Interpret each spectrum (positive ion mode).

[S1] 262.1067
216.1018,100 [C13H14NO2+]
262.1072,21 [C14H16NO4+ precursor]
129.0687,13 [C10H9+]
217.1008,9
221.1069,8
186.0987,7
229.0920,7
134.1092,6
218.0625,6
161.0701,6
What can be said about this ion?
Tentative composition C14H16NO4+. (p = 0.88). It comes off at 3.6 min.

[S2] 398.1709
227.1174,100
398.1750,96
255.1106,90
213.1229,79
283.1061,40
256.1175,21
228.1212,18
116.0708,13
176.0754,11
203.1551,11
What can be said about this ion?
By mass alone: 116.0708 C5H10NO2+. It comes off at 3.6 min.

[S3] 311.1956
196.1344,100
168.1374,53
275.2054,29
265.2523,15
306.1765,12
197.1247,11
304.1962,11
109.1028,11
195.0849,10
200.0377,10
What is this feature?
Tentative composition C16H27N2O4+. A better scan would help confirm this. It comes off at 3.7 min.

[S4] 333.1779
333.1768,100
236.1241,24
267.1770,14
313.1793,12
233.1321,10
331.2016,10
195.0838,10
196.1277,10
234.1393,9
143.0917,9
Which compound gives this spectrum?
Tentative composition C16H26N2NaO4+. It comes off at 3.7 min.

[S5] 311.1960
196.1328,100 [C11H18NO2+]
168.1383,52 [C10H18NO+]
169.1417,20
197.1365,17
160.0634,7
230.1062,6
247.2401,6
265.2506,5
293.2103,5
125.0973,5
Annotation?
Likely formula C16H26N2O4 ([M+H]+, ion C16H27N2O4+). A better scan would help confirm this. (p = 0.73). It comes off at 3.7 min.

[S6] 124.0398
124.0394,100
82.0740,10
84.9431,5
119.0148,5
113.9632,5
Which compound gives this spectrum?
Composition C6H6NO2+; not identified further. A better scan would help confirm this. It comes off at 3.7 min.

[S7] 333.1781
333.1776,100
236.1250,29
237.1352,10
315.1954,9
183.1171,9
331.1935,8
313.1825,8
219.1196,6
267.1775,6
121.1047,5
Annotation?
Tentative composition C16H26N2NaO4+. It comes off at 3.7 min.

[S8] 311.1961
196.1334,100 [C11H18NO2+]
168.1366,35
197.1366,15
169.1384,6
263.2371,5
245.2304,5
291.1926,4
149.1270,4
293.2171,4
125.1379,4
Which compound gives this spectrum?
Likely formula C16H26N2O4 ([M+H]+, ion C16H27N2O4+). A better scan would help confirm this. (p = 0.73). It comes off at 3.7 min.

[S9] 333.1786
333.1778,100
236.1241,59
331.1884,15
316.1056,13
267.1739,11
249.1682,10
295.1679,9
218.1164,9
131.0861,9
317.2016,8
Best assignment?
Tentative composition C16H26N2NaO4+. It comes off at 3.7 min.

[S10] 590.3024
213.1232,100 [C10H17N2O3+]
590.3000,88 [C29H44N5O6S+ precursor]
136.0781,23 [C5H14NOS+]
203.1192,19
215.1369,16
116.0724,13
159.0893,13
86.0965,13 [C5H12N+]
214.1253,13
229.1483,12 [C10H21N4S+]
What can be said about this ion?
Likely formula C29H43N5O6S ([M+H]+, ion C29H44N5O6S+). A better scan would help confirm this. (p = 0.82). It comes off at 3.7 min.
Ranked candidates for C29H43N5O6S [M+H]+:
- CSCCC(NC(=O)C(N)C(C)C)C(=O)NC(Cc1ccccc1)C(=O)N1CCCC1C(=O)N1CCCC1C(=O)O (in silico): 0.16
- none of these: 0.84

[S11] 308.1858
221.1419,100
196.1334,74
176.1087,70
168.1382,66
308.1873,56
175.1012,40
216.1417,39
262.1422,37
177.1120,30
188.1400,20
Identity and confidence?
By mass alone: 168.1382 C10H18NO+. It comes off at 3.8 min.

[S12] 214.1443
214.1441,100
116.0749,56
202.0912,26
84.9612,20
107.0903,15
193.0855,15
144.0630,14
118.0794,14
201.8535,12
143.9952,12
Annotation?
Composition C11H20NO3+; not identified further. A better scan would help confirm this. Some main peaks are unassigned, so the spectrum may be mixed. It comes off at 3.8 min.

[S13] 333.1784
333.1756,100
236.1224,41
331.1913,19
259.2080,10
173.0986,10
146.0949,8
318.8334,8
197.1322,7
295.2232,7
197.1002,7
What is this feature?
Tentative composition C16H26N2NaO4+. A better scan would help confirm this. It comes off at 3.8 min.

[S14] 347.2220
329.2121,100 [C21H29O3+]
347.2206,41 [C21H31O4+ precursor]
253.1919,34
330.2160,32
254.2018,25 [C19H26+•]
239.1798,14 [C18H23+]
147.1153,14
271.2036,14 [C19H27O+]
283.2060,10 [C20H27O+]
86.0992,9
What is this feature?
Composition C21H31O4+; not identified further. A better scan would help confirm this. (p = 0.97). It comes off at 3.8 min.

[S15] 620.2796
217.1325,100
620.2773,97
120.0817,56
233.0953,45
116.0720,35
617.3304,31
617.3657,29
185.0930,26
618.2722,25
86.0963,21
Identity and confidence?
By mass alone: 86.0963 C5H12N+. It comes off at 3.9 min.

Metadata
Organism: Mus musculus
Instrument: maXis
Preparation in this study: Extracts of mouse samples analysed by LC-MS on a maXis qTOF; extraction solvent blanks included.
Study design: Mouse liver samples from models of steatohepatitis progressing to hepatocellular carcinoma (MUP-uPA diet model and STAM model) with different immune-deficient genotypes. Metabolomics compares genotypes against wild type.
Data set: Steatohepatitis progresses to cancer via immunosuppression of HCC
